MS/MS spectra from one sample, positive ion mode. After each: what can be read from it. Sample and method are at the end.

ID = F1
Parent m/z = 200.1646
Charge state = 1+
56.0496|0.135 (C3H6N+ (C8H16O2 lost))
66.0338|0.971 (C4H4N+ (C7H18O2 lost))
69.0698|0.240 (C5H9+ (C6H13NO2 lost))
70.0652|0.099 (C4H8N+ (C7H14O2 lost))
71.0855|0.219 (C5H11+ (C6H11NO2 lost))
74.0965|0.075 (C4H12N+ (C7H10O2 lost))
86.0963|0.505 (C5H12N+ (C6H10O2 lost))
88.0391|0.166 (C3H6NO2+ (C8H16 lost))
98.0964|0.210 (C6H12N+ (C5H10O2 lost))
112.1121|0.111 (C7H14N+ (C4H8O2 lost))
118.0398|1.000
132.0553|0.104
133.0632|0.199
136.0506|0.162
154.1590|0.898 (C10H20N+ (CH2O2 lost))
159.0666|0.386
160.0743|0.348
200.1643|0.828 (C11H22NO2+ (precursor))
-> Ion formula C11H22NO2+; adduct and structure open. RT 584 s.

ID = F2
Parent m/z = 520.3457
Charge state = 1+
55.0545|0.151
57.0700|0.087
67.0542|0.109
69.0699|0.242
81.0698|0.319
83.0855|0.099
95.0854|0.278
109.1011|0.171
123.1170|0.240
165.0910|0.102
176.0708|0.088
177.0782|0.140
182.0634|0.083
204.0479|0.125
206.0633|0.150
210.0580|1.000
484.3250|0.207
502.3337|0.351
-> Ranked ion formulas (unconfirmed): C30H50NO4S+ (score 0.86, explains 100%). Under C30H50NO4S+: fragment formulas: 502.3337 C30H48NO3S+, 484.3250 C30H46NO2S+, 210.0580 C10H12NO2S+, 206.0633 C11H12NOS+, 204.0479 C11H10NOS+, 182.0634 C9H12NOS+, 176.0708 C10H10NO2+, 165.0910 C10H13O2+, 123.1170 C9H15+, 109.1011 C8H13+, 95.0854 C7H11+, 83.0855 C6H11+, 81.0698 C6H9+, 69.0699 C5H9+, 67.0542 C5H7+, 57.0700 C4H9+, 55.0545 C4H7+. Precursor loses H2O to 502.3337, 2 H2O to 484.3250. RT 488 s.

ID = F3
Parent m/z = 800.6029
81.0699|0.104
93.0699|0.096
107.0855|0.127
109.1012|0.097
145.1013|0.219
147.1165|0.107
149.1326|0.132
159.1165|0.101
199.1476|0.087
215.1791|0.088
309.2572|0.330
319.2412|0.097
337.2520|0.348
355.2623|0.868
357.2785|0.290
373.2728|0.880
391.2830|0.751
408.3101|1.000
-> Low-mass fragments fit 159.1165 C12H15+, 149.1326 C11H17+, 147.1165 C11H15+, 145.1013 C11H13+, 109.1012 C8H13+, 107.0855 C8H11+, 93.0699 C7H9+, 81.0699 C6H9+. RT 409 s.

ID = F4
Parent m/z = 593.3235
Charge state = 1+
69.0698|0.050 (C5H9+)
81.0696|0.114 (C6H9+)
93.0698|0.079 (C7H9+)
95.0853|0.117 (C7H11+)
140.9618|0.053
344.1706|0.136
593.3218|1.000 (C34H50KO6+ (precursor))
-> Ion C34H50KO6+, likely [M+K]+ of C34H50O6; structure open. This ion alone may not settle the call. RT 540 s.

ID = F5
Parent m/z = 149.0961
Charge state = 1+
67.0291|0.251
79.0540|0.131 (C6H7+ (C4H6O lost))
81.0697|0.046 (C6H9+ (C4H4O lost))
91.0543|0.083 (C7H7+ (C3H6O lost))
93.0698|0.226 (C7H9+ (C3H4O lost))
98.9771|0.038
103.0541|0.096 (C8H7+ (C2H6O lost))
105.0698|0.186 (C8H9+ (C2H4O lost))
106.0729|0.046
107.0490|0.041 (C7H7O+ (C3H6 lost))
121.0287|0.093
121.0379|0.038
121.1009|0.196 (C9H13+ (CO lost))
149.0959|1.000 (C10H13O+ (precursor))
-> Ion formula C10H13O+; adduct and structure open. RT 430 s.
Chance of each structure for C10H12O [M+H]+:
- Mesitaldehyde, Cc1cc(C)c(C=O)c(C)c1: 0.10
- Cuminaldehyde, CC(C)c1ccc(C=O)cc1: 0.03
- 2,4,5-trimethylbenzaldehyde, Cc1cc(C)c(C=O)cc1C: 0.03
- not listed: 0.84

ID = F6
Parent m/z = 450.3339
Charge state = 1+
69.0699|0.095 (C5H9+)
81.0697|0.177 (C6H9+)
95.0854|0.150 (C7H11+)
107.0852|0.095 (C8H11+)
119.0856|0.109 (C9H11+)
121.0648|0.107 (C8H9O+)
136.0516|0.263
137.0595|1.000 (C8H9O2+)
138.0674|0.320
149.0962|0.095 (C10H13O+)
150.0670|0.120
165.0911|0.139 (C10H13O2+)
177.0908|0.652 (C11H13O2+)
374.2795|0.183
402.3115|0.104 (C22H45NO3P+ (CH4O2 lost))
414.3114|0.365 (C23H45NO3P+ (2 H2O lost))
432.3227|0.504 (C23H47NO4P+ (H2O lost))
450.3334|0.556 (C23H49NO5P+ (precursor))
-> Tentative composition C23H49NO5P+. This ion alone may not settle the call. RT 448 s.

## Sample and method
Species: Mus musculus
Mass spectrometer: Q Exactive
Dataset: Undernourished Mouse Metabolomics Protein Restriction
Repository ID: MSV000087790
